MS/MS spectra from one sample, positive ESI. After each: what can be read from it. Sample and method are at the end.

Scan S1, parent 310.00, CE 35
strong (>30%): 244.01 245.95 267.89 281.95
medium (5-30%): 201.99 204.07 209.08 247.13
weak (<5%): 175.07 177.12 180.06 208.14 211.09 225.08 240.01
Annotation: Likely inorganic or metal-containing ion. A better scan would help confirm this. Elutes at 2.3 min.

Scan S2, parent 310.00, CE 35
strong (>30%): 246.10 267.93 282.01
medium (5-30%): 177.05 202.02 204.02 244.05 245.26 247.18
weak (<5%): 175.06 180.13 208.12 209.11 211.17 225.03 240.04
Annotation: Likely inorganic or metal-containing ion. A better scan would help confirm this. Elutes at 2.4 min.

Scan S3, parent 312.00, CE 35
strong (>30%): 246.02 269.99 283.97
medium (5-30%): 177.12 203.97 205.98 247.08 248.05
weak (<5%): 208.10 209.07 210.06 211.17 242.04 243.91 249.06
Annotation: Likely inorganic or metal-containing ion. A better scan would help confirm this. Elutes at 2.3 min.

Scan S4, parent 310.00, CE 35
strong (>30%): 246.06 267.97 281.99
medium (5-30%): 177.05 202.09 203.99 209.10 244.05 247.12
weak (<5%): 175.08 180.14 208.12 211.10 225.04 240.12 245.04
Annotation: Likely inorganic or metal-containing ion. A better scan would help confirm this. Elutes at 2.3 min.

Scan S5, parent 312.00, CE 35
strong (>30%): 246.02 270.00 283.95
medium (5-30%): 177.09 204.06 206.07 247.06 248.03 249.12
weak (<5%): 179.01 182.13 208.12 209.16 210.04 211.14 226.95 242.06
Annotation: Likely inorganic or metal-containing ion. A better scan would help confirm this. Elutes at 2.2 min.

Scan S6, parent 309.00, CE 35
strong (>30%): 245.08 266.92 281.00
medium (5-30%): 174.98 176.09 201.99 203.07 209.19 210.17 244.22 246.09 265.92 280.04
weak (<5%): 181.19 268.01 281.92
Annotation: Likely siloxane background ion. A better scan would help confirm this. Elutes at 2.2 min.

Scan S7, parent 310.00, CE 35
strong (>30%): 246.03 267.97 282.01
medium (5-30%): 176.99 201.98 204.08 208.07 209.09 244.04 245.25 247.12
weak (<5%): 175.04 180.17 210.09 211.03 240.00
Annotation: Likely inorganic or metal-containing ion. A better scan would help confirm this. Elutes at 2.5 min.

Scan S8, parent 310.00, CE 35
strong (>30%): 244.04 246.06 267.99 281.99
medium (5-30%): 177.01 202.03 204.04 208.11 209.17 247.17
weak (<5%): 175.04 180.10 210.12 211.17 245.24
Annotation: Likely inorganic or metal-containing ion. A better scan would help confirm this. Elutes at 2.4 min.

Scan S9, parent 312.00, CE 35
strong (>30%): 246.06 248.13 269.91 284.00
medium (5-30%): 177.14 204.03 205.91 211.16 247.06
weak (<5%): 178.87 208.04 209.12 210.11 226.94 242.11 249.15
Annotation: Likely inorganic or metal-containing ion. A better scan would help confirm this. Elutes at 2.5 min.

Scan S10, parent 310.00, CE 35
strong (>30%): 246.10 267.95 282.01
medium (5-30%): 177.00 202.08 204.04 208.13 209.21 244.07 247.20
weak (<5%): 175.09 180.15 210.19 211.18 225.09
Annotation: Likely inorganic or metal-containing ion. A better scan would help confirm this. Elutes at 2.4 min.

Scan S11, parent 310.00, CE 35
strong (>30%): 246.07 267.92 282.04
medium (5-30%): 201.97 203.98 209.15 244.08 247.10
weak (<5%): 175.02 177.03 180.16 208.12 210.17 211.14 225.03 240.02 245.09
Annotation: Likely inorganic or metal-containing ion. A better scan would help confirm this. Elutes at 2.2 min.

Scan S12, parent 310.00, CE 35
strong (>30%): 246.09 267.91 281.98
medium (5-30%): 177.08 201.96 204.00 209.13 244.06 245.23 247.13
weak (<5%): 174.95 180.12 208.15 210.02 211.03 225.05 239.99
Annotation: Likely inorganic or metal-containing ion. A better scan would help confirm this. Elutes at 2.5 min.

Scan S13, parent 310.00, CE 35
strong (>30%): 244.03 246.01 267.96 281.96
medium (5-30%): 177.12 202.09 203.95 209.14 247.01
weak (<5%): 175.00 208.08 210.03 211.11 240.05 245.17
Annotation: Likely inorganic or metal-containing ion. A better scan would help confirm this. Elutes at 2.2 min.

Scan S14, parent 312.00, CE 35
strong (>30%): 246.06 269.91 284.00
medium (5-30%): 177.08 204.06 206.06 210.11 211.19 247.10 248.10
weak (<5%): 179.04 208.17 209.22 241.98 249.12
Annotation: Likely inorganic or metal-containing ion. A better scan would help confirm this. Elutes at 2.2 min.

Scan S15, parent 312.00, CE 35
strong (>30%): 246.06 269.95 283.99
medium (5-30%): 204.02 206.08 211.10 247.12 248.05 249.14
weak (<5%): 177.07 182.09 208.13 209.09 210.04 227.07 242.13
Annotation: Likely inorganic or metal-containing ion. A better scan would help confirm this. Elutes at 2.4 min.

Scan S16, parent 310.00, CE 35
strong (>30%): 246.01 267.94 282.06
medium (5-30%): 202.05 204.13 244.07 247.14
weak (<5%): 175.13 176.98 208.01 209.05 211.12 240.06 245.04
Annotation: Likely inorganic or metal-containing ion. A better scan would help confirm this. Elutes at 2.3 min.

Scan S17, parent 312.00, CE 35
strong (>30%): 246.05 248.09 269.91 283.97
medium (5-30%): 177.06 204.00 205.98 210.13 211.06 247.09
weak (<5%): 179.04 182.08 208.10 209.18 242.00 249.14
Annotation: Likely inorganic or metal-containing ion. A better scan would help confirm this. Elutes at 2.3 min.

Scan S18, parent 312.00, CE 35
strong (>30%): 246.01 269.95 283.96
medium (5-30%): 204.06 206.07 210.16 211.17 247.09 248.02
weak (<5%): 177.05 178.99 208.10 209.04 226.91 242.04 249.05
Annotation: Likely inorganic or metal-containing ion. A better scan would help confirm this. Elutes at 2.3 min.

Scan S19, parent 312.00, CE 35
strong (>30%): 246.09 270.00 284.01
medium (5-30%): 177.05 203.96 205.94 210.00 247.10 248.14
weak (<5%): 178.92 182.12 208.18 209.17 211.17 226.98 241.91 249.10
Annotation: Likely inorganic or metal-containing ion. A better scan would help confirm this. Elutes at 2.4 min.

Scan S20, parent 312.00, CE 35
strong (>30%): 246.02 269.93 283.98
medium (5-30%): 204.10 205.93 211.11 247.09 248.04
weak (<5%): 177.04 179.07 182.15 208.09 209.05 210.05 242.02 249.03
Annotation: Likely inorganic or metal-containing ion. Elutes at 2.4 min.

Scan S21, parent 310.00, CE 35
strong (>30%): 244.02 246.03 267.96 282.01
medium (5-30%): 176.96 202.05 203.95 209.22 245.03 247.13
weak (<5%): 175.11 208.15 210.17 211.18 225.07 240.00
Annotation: Likely inorganic or metal-containing ion. A better scan would help confirm this. Elutes at 2.4 min.

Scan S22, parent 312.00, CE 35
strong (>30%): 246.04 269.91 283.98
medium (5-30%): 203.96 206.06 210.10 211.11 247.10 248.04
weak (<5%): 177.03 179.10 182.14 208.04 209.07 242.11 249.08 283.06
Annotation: Likely inorganic or metal-containing ion. A better scan would help confirm this. Elutes at 2.4 min.

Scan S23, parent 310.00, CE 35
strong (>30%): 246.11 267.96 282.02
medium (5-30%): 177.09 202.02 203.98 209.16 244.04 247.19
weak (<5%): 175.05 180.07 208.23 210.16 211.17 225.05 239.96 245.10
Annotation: Likely inorganic or metal-containing ion. A better scan would help confirm this. Elutes at 2.3 min.

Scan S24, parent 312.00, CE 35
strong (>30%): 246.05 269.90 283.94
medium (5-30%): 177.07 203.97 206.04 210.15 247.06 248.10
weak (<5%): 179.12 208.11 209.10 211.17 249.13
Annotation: Likely inorganic or metal-containing ion. A better scan would help confirm this. Elutes at 2.3 min.

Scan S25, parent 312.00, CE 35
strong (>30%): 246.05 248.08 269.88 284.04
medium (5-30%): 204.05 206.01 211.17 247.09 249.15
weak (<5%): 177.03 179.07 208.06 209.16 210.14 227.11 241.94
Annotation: Likely inorganic or metal-containing ion. A better scan would help confirm this. Elutes at 2.5 min.

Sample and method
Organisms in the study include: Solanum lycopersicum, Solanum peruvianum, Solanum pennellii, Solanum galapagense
Mass spectrometer: LTQ-FT (Thermo Fisher Scientific)
Sample: tissue: fruit; cultivar: LA0716; organism: Solanum pennellii
Study: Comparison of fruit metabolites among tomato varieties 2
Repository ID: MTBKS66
